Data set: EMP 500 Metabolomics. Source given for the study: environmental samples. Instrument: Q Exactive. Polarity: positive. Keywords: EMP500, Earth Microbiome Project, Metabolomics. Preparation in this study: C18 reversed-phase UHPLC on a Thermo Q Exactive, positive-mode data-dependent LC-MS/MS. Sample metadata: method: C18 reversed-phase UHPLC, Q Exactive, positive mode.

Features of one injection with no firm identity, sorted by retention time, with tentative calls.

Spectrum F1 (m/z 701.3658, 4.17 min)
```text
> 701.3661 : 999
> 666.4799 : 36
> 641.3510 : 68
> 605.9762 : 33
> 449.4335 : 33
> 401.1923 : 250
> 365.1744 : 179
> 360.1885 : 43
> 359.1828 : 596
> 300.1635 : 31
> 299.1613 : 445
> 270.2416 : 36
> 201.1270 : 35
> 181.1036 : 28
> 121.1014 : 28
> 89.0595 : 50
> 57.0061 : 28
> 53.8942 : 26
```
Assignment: By mass alone: 89.0595 C4H9O2+. Formula candidates: C34H57N2O11S+ (73% of fragment height). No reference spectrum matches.

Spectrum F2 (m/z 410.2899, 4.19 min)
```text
> 393.2387 : 69
> 378.2642 : 999 "C22H36NO4+ (loss of CH4O)"
> 378.2202 : 67
> 360.2540 : 355 "C22H34NO3+ (loss of CH6O2)"
> 331.2634 : 489 "C22H35O2+ (loss of CH5NO3)"
> 322.2021 : 79 "C18H28NO4+ (loss of C5H12O)"
> 310.2000 : 185 "C17H28NO4+"
> 304.1909 : 232
> 292.1903 : 811 "C17H26NO3+"
> 236.1644 : 62 "C14H22NO2+"
> 206.1543 : 86 "C13H20NO+"
> 119.0856 : 71 "C9H11+"
> 109.1011 : 63 "C8H13+"
> 101.0960 : 303 "C6H13O+"
> 86.0966 : 151 "C5H12N+"
> 80.9481 : 79
> 69.0702 : 454 "C5H9+"
> 67.0544 : 66 "C5H7+"
```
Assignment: Ion formula probably C23H40NO5+. (p = 0.57)

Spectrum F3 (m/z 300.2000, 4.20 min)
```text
> 283.2821 : 114
> 283.2063 : 54
> 283.1751 : 408 "C12H27O7+ (loss of NH3)"
> 282.2789 : 480
> 177.1125 : 132
> 159.1171 : 55
> 145.1013 : 62 "C11H13+"
> 133.0860 : 539 "C6H13O3+"
> 131.0854 : 97 "C10H11+"
> 119.0857 : 60 "C9H11+"
> 117.0701 : 83 "C9H9+"
> 105.0699 : 55 "C8H9+"
> 95.0855 : 64 "C7H11+"
> 93.0700 : 57 "C7H9+"
> 91.0544 : 64 "C7H7+"
> 89.0598 : 999 "C4H9O2+"
> 87.0439 : 75 "C4H7O2+"
> 81.0700 : 63 "C6H9+"
```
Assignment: [M+NH4]+ of C12H26O7, probably Hexaethylene glycol, OCCOCCOCCOCCOCCOCCO. (p = 0.71).
Structure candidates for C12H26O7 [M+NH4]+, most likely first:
- Hexaethylene glycol, OCCOCCOCCOCCOCCOCCO (0.71)
- other (0.29)

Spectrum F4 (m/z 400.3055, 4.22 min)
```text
> 400.3062 : 672 "C22H42NO5+ (precursor)"
> 354.2729 : 61
> 353.2696 : 105 "C21H37O4+ (loss of CH5NO)"
> 231.1591 : 86 "C12H23O4+"
> 225.1856 : 119 "C14H25O2+"
> 171.1380 : 111 "C10H19O2+"
> 147.1166 : 43 "C11H15+"
> 133.0861 : 102
> 116.0706 : 999
> 99.0805 : 62 "C6H11O+"
> 95.0856 : 54 "C7H11+"
> 89.0597 : 164
> 88.0758 : 92
> 87.0554 : 93
> 86.0601 : 108
> 73.0287 : 254 "C3H5O2+"
> 71.0858 : 53 "C5H11+"
> 69.0702 : 55 "C5H9+"
```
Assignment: Ion formula probably C22H42NO5+. This scan alone may not settle the call. (p = 0.88)

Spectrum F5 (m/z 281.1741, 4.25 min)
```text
> 267.1589 : 471 "C15H23O4+ (loss of CH2)"
> 249.1484 : 367 "C15H21O3+ (loss of CH4O)"
> 231.1376 : 53 "C15H19O2+ (loss of CH6O2)"
> 221.1538 : 82 "C14H21O2+ (loss of C2H4O2)"
> 213.1275 : 96 "C15H17O+ (loss of CH8O3)"
> 203.1432 : 100 "C14H19O+ (loss of C2H6O3)"
> 185.1327 : 109 "C14H17+ (loss of C2H8O4)"
> 175.1481 : 85 "C13H19+"
> 137.0598 : 999 "C8H9O2+"
> 133.0645 : 72 "C9H9O+"
> 125.0598 : 43 "C7H9O2+"
> 119.0857 : 44 "C9H11+"
> 111.0441 : 105 "C6H7O2+"
> 107.0855 : 134 "C8H11+"
> 95.0855 : 76 "C7H11+"
> 87.0440 : 75 "C4H7O2+"
> 81.0700 : 88 "C6H9+"
> 79.0544 : 42 "C6H7+"
```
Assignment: C16H25O4+; most likely C16H24O4 as [M+H]+. No structure assigned. (p = 0.86)

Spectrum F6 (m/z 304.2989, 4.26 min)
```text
> 304.2993 : 999 "C21H38N+ (precursor)"
> 213.2406 : 19
> 212.2374 : 272 "C14H30N+ (loss of C7H8)"
> 92.0576 : 16
> 91.0542 : 535 "C7H7+"
> 58.0656 : 187 "C3H8N+"
```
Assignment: [M]+ of C21H38N; probably Benzododecinium, CCCCCCCCCCCC[N+](C)(C)Cc1ccccc1 or a near isomer. (p = 0.70).
Structure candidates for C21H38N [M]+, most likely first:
- Benzododecinium, CCCCCCCCCCCC[N+](C)(C)Cc1ccccc1 (0.70)
- other (0.30)

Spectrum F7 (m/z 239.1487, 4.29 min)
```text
> 239.1485 : 74 "C10H23O6+ (precursor)"
> 195.1233 : 82 "C8H19O5+ (loss of C2H4O)"
> 177.1120 : 37
> 151.0970 : 35
> 133.0859 : 414 "C6H13O3+"
> 107.0703 : 37
> 89.0598 : 999 "C4H9O2+"
> 87.0441 : 40 "C4H7O2+"
> 73.0287 : 127 "C3H5O2+"
```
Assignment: [M+H]+ of C10H22O6, probably pentaethylene glycol, OCCOCCOCCOCCOCCO. (p = 0.88).
Structure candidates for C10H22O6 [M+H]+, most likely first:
- pentaethylene glycol, OCCOCCOCCOCCOCCO (0.88)
- other (0.12)

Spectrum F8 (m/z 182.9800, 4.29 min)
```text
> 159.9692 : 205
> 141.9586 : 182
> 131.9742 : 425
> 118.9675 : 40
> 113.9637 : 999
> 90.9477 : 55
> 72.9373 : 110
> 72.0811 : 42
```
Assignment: Reads as inorganic or metal-containing ion. (p = 0.80)
